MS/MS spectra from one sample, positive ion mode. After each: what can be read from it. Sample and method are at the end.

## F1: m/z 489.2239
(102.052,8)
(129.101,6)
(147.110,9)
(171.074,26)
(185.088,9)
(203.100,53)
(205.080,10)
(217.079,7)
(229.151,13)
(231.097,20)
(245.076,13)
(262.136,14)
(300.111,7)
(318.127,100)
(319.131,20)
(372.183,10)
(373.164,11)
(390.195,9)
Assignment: Low-mass fragments fit 147.110 C6H15N2O2+, 102.052 C4H8NO2+. No formula scored well. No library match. Elutes at 2.8 min.

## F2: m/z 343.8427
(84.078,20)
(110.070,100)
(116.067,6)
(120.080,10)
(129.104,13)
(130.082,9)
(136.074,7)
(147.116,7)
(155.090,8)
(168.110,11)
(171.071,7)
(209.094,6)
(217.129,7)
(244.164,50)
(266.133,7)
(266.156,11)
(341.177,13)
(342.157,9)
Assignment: Low-mass fragments fit 120.080 C8H10N+. No formula scored well. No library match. Elutes at 2.8 min.

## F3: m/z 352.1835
(91.050,8) "C2H7N2O2+"
(95.056,5)
(110.070,28) "C5H8N3+"
(119.048,14) "C8H7O+"
(129.100,13) "C6H13N2O+"
(136.075,100) "C8H10NO+"
(137.080,6)
(204.139,5) "C13H18NO+"
(240.138,5) "C16H18NO+"
Assignment: Tentatively Tyr-Leu-Gly, CC(C)CC(NC(=O)C(N)Cc1ccc(O)cc1)C(=O)NCC(=O)O or a related isomer (C17H25N3O5, [M+H]+). (p = 0.51). Elutes at 2.8 min.
Candidates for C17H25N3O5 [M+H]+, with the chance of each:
- Tyr-Leu-Gly, CC(C)CC(NC(=O)C(N)Cc1ccc(O)cc1)C(=O)NCC(=O)O (0.17)
- Tyr-Ile-Gly, CCC(C)C(NC(=O)C(N)Cc1ccc(O)cc1)C(=O)NCC(=O)O (0.05)
- other (0.78)

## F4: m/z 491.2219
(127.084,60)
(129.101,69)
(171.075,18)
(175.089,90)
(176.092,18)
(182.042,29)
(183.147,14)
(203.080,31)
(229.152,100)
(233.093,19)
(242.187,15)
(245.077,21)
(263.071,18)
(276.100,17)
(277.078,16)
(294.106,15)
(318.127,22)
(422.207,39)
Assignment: Candidate ion formulas, none certain: C22H39N2O6S2+ 0.13. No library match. Elutes at 2.9 min.

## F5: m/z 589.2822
(102.053,7) "C4H8NO2+"
(127.084,9)
(143.079,9)
(156.073,8)
(171.076,9) "C7H11N2O3+"
(181.057,10)
(187.106,100) "C8H15N2O3+"
(188.108,8)
(212.092,11)
(215.100,44)
(216.106,15)
(226.080,17) "C9H12N3O4+"
(229.119,16)
(245.079,10)
(246.146,7) "C15H20NO2+"
(294.137,9) "C9H20N5O6+"
(312.154,10)
(344.140,15)
Assignment: C24H41N6O11+; most likely C24H40N6O11 as [M+H]+. No structure assigned. This scan alone may not settle the call. (p = 0.91). Elutes at 3.0 min.
Candidates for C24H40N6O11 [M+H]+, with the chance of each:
- CC(C)CC(NC(=O)C(CC(N)=O)NC(=O)C(CCC(=O)O)NC(=O)C(NC(=O)C(N)CC(=O)O)C(C)C)C(=O)O (in silico) (0.07)
- CCC(C)C(NC(=O)C(CC(N)=O)NC(=O)C(CCC(=O)O)NC(=O)C(NC(=O)C(N)CC(=O)O)C(C)C)C(=O)O (in silico) (0.04)
- other (0.89)

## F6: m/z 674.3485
(171.110,4) "C8H15N2O2+"
(187.143,19) "C9H19N2O2+"
(215.103,5)
(215.138,13) "C10H19N2O3+"
(217.080,5)
(233.125,13)
(244.127,100)
(245.134,10)
(247.128,12)
(261.123,11)
(268.161,9)
(316.147,8)
(407.192,5)
(413.206,5) "C23H29N2O5+"
(431.212,11)
(504.242,16)
(512.268,5)
(530.281,8)
Assignment: C32H48N7O9+; most likely C32H47N7O9 as [M+H]+. No structure assigned. (p = 0.77). Elutes at 3.0 min.
Candidates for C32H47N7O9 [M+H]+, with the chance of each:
- CC(N)C(=O)NC(C(=O)N1CCCC1C(=O)NC(Cc1ccc(O)cc1)C(=O)N1CCCC1C(=O)NC(CCC(N)=O)C(=O)O)C(C)C (0.15)
- other (0.85)

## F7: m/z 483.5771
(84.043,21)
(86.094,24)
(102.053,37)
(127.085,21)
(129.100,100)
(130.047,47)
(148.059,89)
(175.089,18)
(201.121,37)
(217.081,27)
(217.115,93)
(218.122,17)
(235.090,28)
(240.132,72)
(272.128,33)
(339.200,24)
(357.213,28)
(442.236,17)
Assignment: Low-mass fragments fit 102.053 C4H8NO2+. No formula scored well. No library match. Elutes at 3.1 min.

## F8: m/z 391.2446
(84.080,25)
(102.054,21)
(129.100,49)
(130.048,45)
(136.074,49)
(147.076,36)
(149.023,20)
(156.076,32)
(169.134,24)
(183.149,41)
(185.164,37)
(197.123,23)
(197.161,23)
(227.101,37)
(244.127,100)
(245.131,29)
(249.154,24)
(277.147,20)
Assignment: Low-mass fragments fit 102.054 C4H8NO2+, 84.080 C5H10N+. Possible markers: 84.080 (lysine or pipecolate immonium). No formula scored well. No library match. Elutes at 3.1 min.

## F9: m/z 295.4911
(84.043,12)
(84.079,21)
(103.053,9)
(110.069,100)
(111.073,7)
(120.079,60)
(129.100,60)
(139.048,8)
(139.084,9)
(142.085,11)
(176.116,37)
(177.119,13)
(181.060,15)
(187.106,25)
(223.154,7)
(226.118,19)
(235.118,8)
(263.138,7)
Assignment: Low-mass fragments fit 84.079 C5H10N+. Possible markers: 84.079 (lysine or pipecolate immonium). No formula scored well. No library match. Elutes at 3.2 min.

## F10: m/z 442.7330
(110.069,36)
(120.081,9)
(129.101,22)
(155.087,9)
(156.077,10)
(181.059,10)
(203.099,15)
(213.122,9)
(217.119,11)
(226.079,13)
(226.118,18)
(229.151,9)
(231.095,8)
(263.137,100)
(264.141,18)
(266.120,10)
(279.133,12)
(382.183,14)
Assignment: No formula scored well. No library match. Elutes at 3.2 min.

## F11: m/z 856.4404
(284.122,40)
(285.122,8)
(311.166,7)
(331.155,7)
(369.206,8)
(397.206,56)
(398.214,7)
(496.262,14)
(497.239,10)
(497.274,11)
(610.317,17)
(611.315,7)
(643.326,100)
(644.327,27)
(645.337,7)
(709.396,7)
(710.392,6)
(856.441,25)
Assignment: C37H62N9O14+; most likely C37H61N9O14 as [M+H]+. No structure assigned. Likely class: Carboxylic acids and derivatives. (p = 0.80). Elutes at 3.2 min.
Candidates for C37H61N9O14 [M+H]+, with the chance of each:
- CCC(C)C(NC(=O)C(CCC(=O)O)NC(=O)CNC(=O)C1CCCN1C(=O)C(NC(=O)C(N)CC(N)=O)C(C)C)C(=O)NC(C(=O)NC(CCC(=O)O)C(=O)O)C(C)C (in silico) (0.07)
- CC(C)CC(NC(=O)C(CCC(=O)O)NC(=O)CNC(=O)C1CCCN1C(=O)C(NC(=O)C(N)CC(N)=O)C(C)C)C(=O)NC(C(=O)NC(CCC(=O)O)C(=O)O)C(C)C (in silico) (0.04)
- other (0.89)

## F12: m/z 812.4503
(183.147,12) "C10H19N2O+"
(186.086,34) "C7H12N3O3+"
(211.144,18) "C11H19N2O2+"
(217.116,40)
(257.159,12) "C11H21N4O3+"
(285.154,55)
(286.159,6)
(294.182,9) "C20H24NO+"
(312.191,100)
(313.194,13)
(318.165,34)
(495.285,7)
(528.301,99)
(529.305,35)
(530.313,10)
(596.341,24)
(597.358,6)
(812.453,12) "C36H62N9O12+ precursor"
Assignment: C36H62N9O12+; most likely C36H61N9O12 as [M+H]+. No structure assigned. (p = 0.79). Elutes at 3.2 min.

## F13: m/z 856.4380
(155.081,7) "C7H11N2O2+"
(204.083,6)
(214.121,9) "C14H16NO+"
(284.123,29)
(285.117,6)
(311.171,8)
(369.216,10)
(397.202,40)
(398.207,13)
(407.192,6)
(496.276,20)
(497.235,10)
(497.277,14)
(610.324,13)
(643.326,100)
(644.336,28)
(709.378,10)
(856.434,31) "C37H62N9O14+ precursor"
Assignment: C37H62N9O14+; most likely C37H61N9O14 as [M+H]+. No structure assigned. Likely class: Carboxylic acids and derivatives. (p = 0.82). Elutes at 3.2 min.
Candidates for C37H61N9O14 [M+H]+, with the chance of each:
- CCC(C)C(NC(=O)C(CCC(=O)O)NC(=O)CNC(=O)C1CCCN1C(=O)C(NC(=O)C(N)CC(N)=O)C(C)C)C(=O)NC(C(=O)NC(CCC(=O)O)C(=O)O)C(C)C (in silico) (0.07)
- CC(C)CC(NC(=O)C(CCC(=O)O)NC(=O)CNC(=O)C1CCCN1C(=O)C(NC(=O)C(N)CC(N)=O)C(C)C)C(=O)NC(C(=O)NC(CCC(=O)O)C(=O)O)C(C)C (in silico) (0.04)
- other (0.89)

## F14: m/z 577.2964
(132.100,14) "C6H14NO2+"
(155.079,18) "C7H11N2O2+"
(175.087,16) "C10H11N2O+"
(181.094,12)
(203.083,24) "C16H11+"
(229.120,10)
(229.150,37)
(275.098,11)
(286.174,65) "C13H24N3O4+"
(292.129,38)
(293.128,15)
(301.069,100)
(302.075,16)
(332.123,17) "C16H18N3O5+"
(349.146,14)
(447.151,15) "C20H23N4O8+"
(559.281,10) "C27H39N6O7+ (loss of H2O)"
(577.292,15) "C27H41N6O8+ precursor"
Assignment: C27H41N6O8+; most likely C27H40N6O8 as [M+H]+. No structure assigned. Likely class: Polypeptides. (p = 0.87). Elutes at 3.2 min.
Candidates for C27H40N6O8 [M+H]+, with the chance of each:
- CC(C)CC(NC(=O)C1CCCN1C(=O)CNC(=O)C(CCC(N)=O)NC(=O)C(N)Cc1ccc(O)cc1)C(=O)O (in silico) (0.08)
- CCC(C)C(NC(=O)C1CCCN1C(=O)CNC(=O)C(CCC(N)=O)NC(=O)C(N)Cc1ccc(O)cc1)C(=O)O (in silico) (0.03)
- other (0.89)

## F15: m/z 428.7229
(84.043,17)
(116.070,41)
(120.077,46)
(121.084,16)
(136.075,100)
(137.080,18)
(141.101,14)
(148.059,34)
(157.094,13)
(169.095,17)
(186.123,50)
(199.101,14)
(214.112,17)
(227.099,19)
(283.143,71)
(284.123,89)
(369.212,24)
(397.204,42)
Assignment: Low-mass fragments fit 116.070 C5H10NO2+. No formula scored well. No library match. Elutes at 3.3 min.

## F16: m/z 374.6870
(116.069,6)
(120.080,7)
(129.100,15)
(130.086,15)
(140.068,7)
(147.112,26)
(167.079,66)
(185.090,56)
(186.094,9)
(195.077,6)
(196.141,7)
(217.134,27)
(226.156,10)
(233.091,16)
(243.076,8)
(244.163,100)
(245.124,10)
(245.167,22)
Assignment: Low-mass fragments fit 120.080 C8H10N+, 116.069 C5H10NO2+. No formula scored well. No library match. Elutes at 3.3 min.

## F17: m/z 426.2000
(91.052,10) "C7H7+"
(110.073,6)
(116.069,24) "C5H10NO2+"
(120.079,66) "C8H10N+"
(127.085,6) "C6H11N2O+"
(136.073,100) "C8H10NO+"
(137.076,9)
(141.098,11)
(148.058,4) "C5H10NO4+"
(155.078,20)
(186.122,8) "C8H16N3O2+"
(201.121,6) "C9H17N2O3+"
(283.136,6)
(284.120,8) "C12H18N3O5+"
Assignment: Tentatively Phe-Tyr-Pro, NC(Cc1ccccc1)C(=O)NC(Cc1ccc(O)cc1)C(=O)N1CCCC1C(=O)O or a related isomer (C23H27N3O5, [M+H]+). Likely class: Carboxylic acids and derivatives. (p = 0.60). Elutes at 3.3 min.
Candidates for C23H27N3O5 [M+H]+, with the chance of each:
- Phe-Tyr-Pro, NC(Cc1ccccc1)C(=O)NC(Cc1ccc(O)cc1)C(=O)N1CCCC1C(=O)O (0.60)
- Tyr-Phe-Pro, NC(Cc1ccc(O)cc1)C(=O)NC(Cc1ccccc1)C(=O)N1CCCC1C(=O)O (0.09)
- other (0.31)

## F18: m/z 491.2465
(86.099,14)
(115.083,9)
(116.069,9) "C5H10NO2+"
(120.081,32) "C8H10N+"
(129.101,32) "C6H13N2O+"
(136.076,14) "C8H10NO+"
(167.081,13) "C8H11N2O2+"
(189.086,17) "C7H13N2O4+"
(199.103,25) "C4H15N4O5+"
(201.122,17) "C9H17N2O3+"
(217.097,10) "C12H13N2O2+"
(217.122,11) "C14H17O2+"
(227.102,14) "C10H15N2O4+"
(229.119,13) "C15H17O2+"
(245.074,9) "C9H13N2O6+"
(263.137,100) "C14H19N2O3+"
(264.141,17)
(324.149,13) "C15H22N3O5+"
Assignment: C24H35N4O7+; most likely C24H34N4O7 as [M+H]+. No structure assigned. This scan alone may not settle the call. (p = 0.85). Elutes at 3.3 min.
Candidates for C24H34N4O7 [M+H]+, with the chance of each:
- CCC(C)C(NC(=O)C(N)CC(=O)O)C(=O)N1CCCC1C(=O)NC(Cc1ccccc1)C(=O)O (0.16)
- CC(C)C(NC(=O)C(N)CCC(=O)O)C(=O)N1CCCC1C(=O)NC(Cc1ccccc1)C(=O)O (in silico) (0.06)
- other (0.78)

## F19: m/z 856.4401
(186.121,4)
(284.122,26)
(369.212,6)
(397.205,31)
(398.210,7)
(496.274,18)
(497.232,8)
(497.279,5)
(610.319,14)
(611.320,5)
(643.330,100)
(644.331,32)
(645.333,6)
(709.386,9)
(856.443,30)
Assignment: C37H62N9O14+; most likely C37H61N9O14 as [M+H]+. No structure assigned. Likely class: Carboxylic acids and derivatives. (p = 0.85). Elutes at 3.3 min.
Candidates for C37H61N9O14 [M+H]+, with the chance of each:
- CCC(C)C(NC(=O)C(CCC(=O)O)NC(=O)CNC(=O)C1CCCN1C(=O)C(NC(=O)C(N)CC(N)=O)C(C)C)C(=O)NC(C(=O)NC(CCC(=O)O)C(=O)O)C(C)C (in silico) (0.07)
- CC(C)CC(NC(=O)C(CCC(=O)O)NC(=O)CNC(=O)C1CCCN1C(=O)C(NC(=O)C(N)CC(N)=O)C(C)C)C(=O)NC(C(=O)NC(CCC(=O)O)C(=O)O)C(C)C (in silico) (0.04)
- other (0.89)

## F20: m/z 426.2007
(84.080,5) "C5H10N+"
(102.052,7)
(103.053,4) "C8H7+"
(116.069,16) "C5H10NO2+"
(119.045,7) "C3H7N2O3+"
(120.079,76) "C8H10N+"
(121.081,6)
(127.085,10) "C6H11N2O+"
(136.074,100) "C8H10NO+"
(137.077,7)
(141.102,6) "C7H13N2O+"
(148.061,5)
(155.079,21) "C7H11N2O2+"
(186.122,9) "C8H16N3O2+"
(256.127,4) "C11H18N3O4+"
(283.140,9) "C17H19N2O2+"
(284.123,20)
Assignment: Tentatively Phe-Tyr-Pro, NC(Cc1ccccc1)C(=O)NC(Cc1ccc(O)cc1)C(=O)N1CCCC1C(=O)O or a related isomer (C23H27N3O5, [M+H]+). (p = 0.61). Elutes at 3.3 min.
Candidates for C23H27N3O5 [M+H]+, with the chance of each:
- Phe-Tyr-Pro, NC(Cc1ccccc1)C(=O)NC(Cc1ccc(O)cc1)C(=O)N1CCCC1C(=O)O (0.61)
- Tyr-Phe-Pro, NC(Cc1ccc(O)cc1)C(=O)NC(Cc1ccccc1)C(=O)N1CCCC1C(=O)O (0.09)
- other (0.30)

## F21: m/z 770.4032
(115.082,5)
(186.084,4)
(198.119,5)
(226.115,43)
(227.119,7)
(258.114,4)
(299.167,9)
(355.159,23)
(375.182,5)
(455.213,8)
(472.238,100)
(473.243,19)
(474.244,5)
(524.276,6)
(752.399,5)
(753.373,4) "C33H53N8O12+ (loss of NH3)"
(770.403,27) "C33H56N9O12+ precursor"
Assignment: Best ion formula, uncertain: C33H56N9O12+. (p = 0.65). Elutes at 3.3 min.

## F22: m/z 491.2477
(84.079,14) "C5H10N+"
(102.054,14) "C4H8NO2+"
(126.053,20) "C6H8NO2+"
(171.072,13)
(185.089,15) "C8H13N2O3+"
(189.086,16) "C7H13N2O4+"
(195.110,24) "C10H15N2O2+"
(199.106,23) "C9H15N2O3+"
(201.124,16)
(216.096,12) "C8H14N3O4+"
(219.132,16) "C9H19N2O4+"
(227.102,41)
(263.137,100) "C14H19N2O3+"
(264.143,24)
(296.158,19) "C14H22N3O4+"
(324.154,45)
(409.243,19) "C20H33N4O5+ (loss of C4H2O2)"
(437.235,14) "C21H33N4O6+ (loss of C3H2O)"
Assignment: C24H35N4O7+; most likely C24H34N4O7 as [M+H]+. No structure assigned. (p = 0.75). Elutes at 3.3 min.

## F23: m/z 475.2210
(86.060,15) "C4H8NO+"
(104.052,14) "C4H10NS+"
(110.067,12)
(112.090,13)
(120.079,18) "C8H10N+"
(129.100,19) "C6H13N2O+"
(136.072,17)
(147.113,13) "C6H15N2O2+"
(153.067,16)
(154.053,14) "C4H12NO3S+"
(159.089,14) "C10H11N2+"
(171.075,52) "C7H11N2O3+"
(188.103,17)
(189.085,55) "C7H13N2O4+"
(201.105,13) "C9H17N2OS+"
(219.078,34)
(229.094,14)
(229.153,100) "C11H21N2O3+"
Assignment: C20H35N4O7S+; most likely C20H34N4O7S as [M+H]+. No structure assigned. This scan alone may not settle the call. (p = 0.92). Elutes at 3.3 min.
Candidates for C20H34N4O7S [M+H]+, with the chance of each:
- CCC(C)C(NC(=O)C1CCCN1C(=O)C(CCSC)NC(=O)C(N)CC(=O)O)C(=O)O (in silico) (0.08)
- CSCCC(NC(=O)C(N)CC(=O)O)C(=O)N1CCCC1C(=O)NC(CC(C)C)C(=O)O (in silico) (0.03)
- other (0.89)

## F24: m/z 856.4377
(214.118,6) "C9H16N3O3+"
(284.123,24)
(369.211,9)
(397.206,41)
(398.207,8)
(496.276,19)
(497.235,7)
(497.280,4)
(610.318,12)
(611.321,7)
(643.330,100)
(644.331,27)
(645.334,7)
(709.393,9)
(856.441,24) "C37H62N9O14+ precursor"
Assignment: C37H62N9O14+; most likely C37H61N9O14 as [M+H]+. No structure assigned. Likely class: Carboxylic acids and derivatives. (p = 0.84). Elutes at 3.3 min.
Candidates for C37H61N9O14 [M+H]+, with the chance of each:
- CCC(C)C(NC(=O)C(CCC(=O)O)NC(=O)CNC(=O)C1CCCN1C(=O)C(NC(=O)C(N)CC(N)=O)C(C)C)C(=O)NC(C(=O)NC(CCC(=O)O)C(=O)O)C(C)C (in silico) (0.07)
- CC(C)CC(NC(=O)C(CCC(=O)O)NC(=O)CNC(=O)C1CCCN1C(=O)C(NC(=O)C(N)CC(N)=O)C(C)C)C(=O)NC(C(=O)NC(CCC(=O)O)C(=O)O)C(C)C (in silico) (0.04)
- other (0.89)

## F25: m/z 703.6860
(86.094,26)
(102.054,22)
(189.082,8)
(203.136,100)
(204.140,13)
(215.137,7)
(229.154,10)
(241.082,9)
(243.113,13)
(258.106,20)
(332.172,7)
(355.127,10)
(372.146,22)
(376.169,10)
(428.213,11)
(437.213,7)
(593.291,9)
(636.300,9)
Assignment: Low-mass fragments fit 102.054 C4H8NO2+. No formula scored well. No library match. Elutes at 3.3 min.

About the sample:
Species: Mus musculus
Mass spectrometer: maXis
Preparation in this study: Fecal cultures exposed to bile acid conjugates, extracted, and analysed by LC-MS/MS on a Bruker maXis qTOF.
Study design: Fecal cultures were incubated with microbially conjugated bile acids (amino acid conjugates of Gly, Ile, Leu, Phe, Tyr) at three concentrations. Blanks, extraction blanks, no-sample wells and unexposed fecal samples serve as controls.
Treatment: Leu-conjugated bile acid
Method: LC-MS maXis
Material: fecal culture
Dose: 25 uM
Study: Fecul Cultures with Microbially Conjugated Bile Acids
